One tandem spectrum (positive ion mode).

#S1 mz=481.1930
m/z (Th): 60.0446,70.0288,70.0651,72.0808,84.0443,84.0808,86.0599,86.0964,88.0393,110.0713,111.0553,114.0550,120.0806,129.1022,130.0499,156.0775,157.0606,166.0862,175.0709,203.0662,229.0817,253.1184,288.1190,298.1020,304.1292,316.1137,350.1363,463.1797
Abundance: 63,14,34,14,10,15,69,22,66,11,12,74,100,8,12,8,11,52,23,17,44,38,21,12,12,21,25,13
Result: Low-mass fragments fit 157.0606 C6H9N2O3+, 130.0499 C5H8NO3+, 129.1022 C6H13N2O+, 120.0806 C8H10N+, 114.0550 C5H8NO2+, 111.0553 C5H7N2O+, 110.0713 C5H8N3+, 88.0393 C3H6NO2+, 86.0964 C5H12N+, 86.0599 C4H8NO+, 84.0808 C5H10N+, 84.0443 C4H6NO+, 72.0808 C4H10N+, 70.0651 C4H8N+, 70.0288 C3H4NO+, 60.0446 C2H6NO+. Ranked ion formulas (unconfirmed): C21H29N4O9+ (97% of fragment height). RT 240 s.

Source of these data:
Organism: Mus musculus
MS platform: Q Exactive
Preparation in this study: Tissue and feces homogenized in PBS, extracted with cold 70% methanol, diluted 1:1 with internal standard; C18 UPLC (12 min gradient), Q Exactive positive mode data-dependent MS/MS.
Extract: 70% methanol
Material: cecum
Genotype: Baat knockout
Data set: BAAT knockout mouse metabolome
